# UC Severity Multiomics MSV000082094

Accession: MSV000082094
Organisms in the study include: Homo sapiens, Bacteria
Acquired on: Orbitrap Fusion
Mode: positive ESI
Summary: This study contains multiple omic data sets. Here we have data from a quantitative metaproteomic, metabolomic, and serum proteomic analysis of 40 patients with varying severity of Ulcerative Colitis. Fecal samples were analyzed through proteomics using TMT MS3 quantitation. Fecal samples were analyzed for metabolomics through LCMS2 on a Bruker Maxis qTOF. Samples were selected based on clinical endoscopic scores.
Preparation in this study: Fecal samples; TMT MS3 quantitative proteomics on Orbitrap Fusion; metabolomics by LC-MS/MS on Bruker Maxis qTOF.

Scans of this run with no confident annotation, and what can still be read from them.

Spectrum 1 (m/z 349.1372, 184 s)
strong (>30%): 211.0837 299.0999 [C16H15N2O4+ loss of CH6O2] 300.1071 318.1218 331.1253 [C17H19N2O5+ loss of H2O]
medium (5-30%): 136.0771 168.0805 [C12H10N+] 182.0807 [C9H12NO3+] 196.0920 197.0668 210.0790 212.0907 [C10H14NO4+] 225.0657 226.0760 227.1136 239.0950 253.0936 259.1076 [C14H15N2O3+ loss of C3H6O3] 271.1053 [C15H15N2O3+ loss of C2H6O3] 272.1060 301.1138 317.1134 [C16H17N2O5+ loss of CH4O]
Annotation?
C17H21N2O6+; most likely C17H20N2O6 as [M+H]+. No structure assigned.

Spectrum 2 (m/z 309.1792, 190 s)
strong (>30%): 147.0928 209.1277 [C11H17N2O2+]
medium (5-30%): 107.0627 109.0754 [C6H9N2+] 112.0422 121.0757 [C7H9N2+] 123.0899 [C7H11N2+] 132.0823 135.0876 137.0702 [C7H9N2O+] 141.0697 [C11H9+] 148.1118 [C10H14N+] 149.0693 [C8H9N2O+] 150.1110 [C6H16NO3+] 162.0507 173.1091 175.1040 191.1252 193.0964 [C10H13N2O2+] 211.1062 [C10H15N2O3+ loss of C6H10O] 293.1587 309.1794 [C16H25N2O4+ precursor]
Identity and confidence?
Tentative composition C16H25N2O4+.
Ranked candidates for C16H24N2O4 [M+H]+: COCOCC=CCc1cnccc1NC(=O)OC(C)(C)C 0.23; none of these 0.77

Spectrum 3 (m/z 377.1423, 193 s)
strong (>30%): 243.0846 [C11H15O6+]
medium (5-30%): 120.0806 [C8H10N+] 159.0949 172.0865 [C10H10N3+] 181.0443 [C4H9N2O6+] 186.1253 198.0632 199.0955 200.0794 [C11H10N3O+] 216.0702 234.0995 244.0813 [C10H14NO6+] 287.1168 289.1289 [C14H17N4O3+ loss of C3H4O3] 359.1248 377.1431 [C17H21N4O6+ precursor]
weak (<5%): 123.0287 129.1072 142.0359 173.0757 191.0729 214.0878
What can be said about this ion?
Tentatively Riboflavin, Cc1cc2nc3c(=O)[nH]c(=O)nc-3n(CC(O)C(O)C(O)CO)c2cc1C (C17H20N4O6, [M+H]+). Likely class: Pteridines and derivatives.
Ranked candidates for C17H20N4O6 [M+H]+: Riboflavin, Cc1cc2nc3c(=O)[nH]c(=O)nc-3n(CC(O)C(O)C(O)CO)c2cc1C 0.60; Cc1cc2nc(-c3nnco3)c(=O)n(CC(O)C(O)C(O)CO)c2cc1C 0.12; Cc1cc2nc3[nH]c(=O)n(CC(O)C(O)C(O)CO)c(=O)c3nc2cc1C 0.05; Cc1cc2nc3c(=O)[nH]c(=O)[nH]c3nc2cc1CCC(O)C(O)C(O)CO 0.03; none of these 0.20

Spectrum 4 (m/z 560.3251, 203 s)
strong (>30%): 89.0604 [C4H9O2+] 111.0447 [C6H7O2+] 133.0858 [C6H13O3+]
medium (5-30%): 87.0436 [C4H7O2+] 99.0456 125.0599 [C7H9O2+] 129.0562 129.1011 137.0585 [C8H9O2+] 143.1181 151.0938 155.0698 [C8H11O3+] 173.0780 175.0993 177.1113 [C8H17O4+] 195.1199 199.0972 [C10H15O4+] 217.1045 [C10H17O5+] 243.1246 261.1316 [C12H21O6+] 305.1510 [C21H21O2+] 543.2964 [C24H47O13+ loss of NH3]
What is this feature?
Ion formula C24H50NO13+; adduct and structure open. This scan alone may not settle the call.

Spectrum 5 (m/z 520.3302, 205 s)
strong (>30%): 89.0584 [C4H9O2+] 133.0853 [C6H13O3+] 177.1116 [C8H17O4+]
medium (5-30%): 84.0807 102.0538 120.0814 134.0964 203.1012 209.1102 210.0904 [C14H12NO+] 215.1408 [C15H19O+] 231.0928 260.0495 265.1636 [C12H25O6+] 279.1281 284.1637 [C18H22NO2+] 290.1056 [C8H20NO10+] 301.1222 323.0736 344.1569 433.1967 503.3103
What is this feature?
Tentative composition C22H50NO12+.

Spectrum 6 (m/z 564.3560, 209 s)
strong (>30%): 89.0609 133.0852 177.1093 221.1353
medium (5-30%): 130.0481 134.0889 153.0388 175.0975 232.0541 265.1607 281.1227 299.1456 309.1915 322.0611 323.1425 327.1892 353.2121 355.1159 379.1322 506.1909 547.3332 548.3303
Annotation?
[M+NH4]+ of C24H50O13, probably dodecaethylene glycol, OCCOCCOCCOCCOCCOCCOCCOCCOCCOCCOCCOCCO.

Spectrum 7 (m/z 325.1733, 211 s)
strong (>30%): 136.0737 164.0690 [C9H10NO2+]
medium (5-30%): 79.0568 86.0986 110.0796 120.0759 123.0457 131.0849 [C10H11+] 137.0662 143.1172 [C7H15N2O+] 149.1043 152.1155 159.1137 161.1044 165.0777 182.0832 183.1145 216.0838 225.1038 227.0707 236.1262 [C13H18NO3+ loss of C3H7NO2] 305.1613
What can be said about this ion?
Tentative composition C16H25N2O5+. The call may need more than this one scan.

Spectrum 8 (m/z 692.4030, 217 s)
strong (>30%): 133.0852 [C6H13O3+] 155.0697 [C8H11O3+] 177.1101 [C8H17O4+] 675.3749 [C30H59O16+ loss of NH3]
medium (5-30%): 87.0448 [C4H7O2+] 89.0606 [C4H9O2+] 99.0438 [C5H7O2+] 111.0426 [C6H7O2+] 125.0613 131.0695 [C6H11O3+] 173.0795 [C8H13O4+] 175.0933 195.1188 199.0939 217.1051 [C10H17O5+] 221.1381 [C10H21O5+] 239.1481 [C10H23O6+] 261.1336 [C12H21O6+] 283.1712 287.1457 [C14H23O6+] 349.1801 [C23H25O3+] 676.3828
Identity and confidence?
Tentative composition C30H62NO16+.

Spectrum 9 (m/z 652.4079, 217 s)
strong (>30%): 89.0609 133.0845 [C6H13O3+ (piece *CCOCCOCCO)] 177.1107 [C8H17O4+ (piece *CCOCCOCCOCCO)]
medium (5-30%): 87.0445 [C4H7O2+] 117.0913 [C6H13O2+] 131.0698 [C6H11O3+] 134.0866 135.0988 156.0759 161.1145 175.0953 [C8H15O4+] 215.1371 221.1346 222.1359 309.1903 [C14H29O7+ (piece *CCOCCOCCOCCOCCOCCOCCO)] 591.3611 [C26H55O14+ (piece *OCCOCCOCCOCCOCCOCCOCCOCCOCCOCCOCCOCCOCCO)] 635.3779 [C28H59O15+ loss of NH3] 636.3792 652.4082 [C28H62NO15+ precursor]
weak (<5%): 265.1593 [C19H21O+] 353.2114 [C23H29O3+] 580.1668
Identity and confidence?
[M+NH4]+ of C28H58O15, probably HO-PEG14-OH, OCCOCCOCCOCCOCCOCCOCCOCCOCCOCCOCCOCCOCCOCCO. Likely class: Organooxygen compounds.
Ranked candidates for C28H58O15 [M+NH4]+: HO-PEG14-OH, OCCOCCOCCOCCOCCOCCOCCOCCOCCOCCOCCOCCOCCOCCO 0.84; none of these 0.16

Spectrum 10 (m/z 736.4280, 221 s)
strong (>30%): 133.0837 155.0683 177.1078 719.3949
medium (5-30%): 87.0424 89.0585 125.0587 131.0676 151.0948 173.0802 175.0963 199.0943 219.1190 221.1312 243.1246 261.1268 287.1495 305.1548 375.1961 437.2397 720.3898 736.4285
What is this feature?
Tentative composition C32H66NO17+.

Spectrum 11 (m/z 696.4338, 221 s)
strong (>30%): 133.0852 [C6H13O3+ (piece *CCOCCOCCO)] 177.1107 [C8H17O4+ (piece *CCOCCOCCOCCO)]
medium (5-30%): 87.0444 [C4H7O2+] 89.0592 [C4H9O2+ (piece *CCOCCO)] 134.0886 161.1171 [C8H17O3+] 175.0957 [C8H15O4+] 178.1124 221.1351 679.4041 [C30H63O16+ loss of NH3] 696.4315 [C30H66NO16+ precursor]
weak (<5%): 90.0621 165.0497 180.1009 219.1212 [C10H19O5+] 239.1488 263.1395 283.1717 [C12H27O7+ (piece *OCCOCCOCCOCCOCCOCCO)] 300.0919 327.1972 635.4011 680.4115
Identity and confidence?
[M+NH4]+ of C30H62O16, probably HO-PEG15-OH, OCCOCCOCCOCCOCCOCCOCCOCCOCCOCCOCCOCCOCCOCCOCCO. Likely class: Organooxygen compounds.
Ranked candidates for C30H62O16 [M+NH4]+: HO-PEG15-OH, OCCOCCOCCOCCOCCOCCOCCOCCOCCOCCOCCOCCOCCOCCOCCO 0.85; none of these 0.15

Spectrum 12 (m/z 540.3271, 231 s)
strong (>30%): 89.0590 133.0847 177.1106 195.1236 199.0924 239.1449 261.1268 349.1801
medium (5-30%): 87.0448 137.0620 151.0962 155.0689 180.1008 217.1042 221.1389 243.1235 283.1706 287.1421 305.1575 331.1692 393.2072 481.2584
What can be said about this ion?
Small ions: 89.0590 C4H9O2+, 87.0448 C4H7O2+.

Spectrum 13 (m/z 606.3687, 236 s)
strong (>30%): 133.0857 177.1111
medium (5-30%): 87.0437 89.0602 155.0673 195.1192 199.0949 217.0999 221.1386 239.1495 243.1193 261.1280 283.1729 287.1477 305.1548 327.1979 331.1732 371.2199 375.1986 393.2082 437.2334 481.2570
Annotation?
Small ions: 89.0602 C4H9O2+, 87.0437 C4H7O2+.

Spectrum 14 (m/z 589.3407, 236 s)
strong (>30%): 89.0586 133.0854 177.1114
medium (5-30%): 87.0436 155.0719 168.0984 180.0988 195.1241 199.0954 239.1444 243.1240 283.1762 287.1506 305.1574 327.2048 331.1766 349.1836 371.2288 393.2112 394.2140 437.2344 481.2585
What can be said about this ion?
Small ions: 89.0586 C4H9O2+, 87.0436 C4H7O2+.

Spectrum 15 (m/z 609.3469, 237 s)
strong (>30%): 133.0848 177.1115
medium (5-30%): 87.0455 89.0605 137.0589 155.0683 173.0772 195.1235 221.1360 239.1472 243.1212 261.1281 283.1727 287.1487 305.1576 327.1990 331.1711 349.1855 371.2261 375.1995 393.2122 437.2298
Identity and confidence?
Small ions: 89.0605 C4H9O2+.
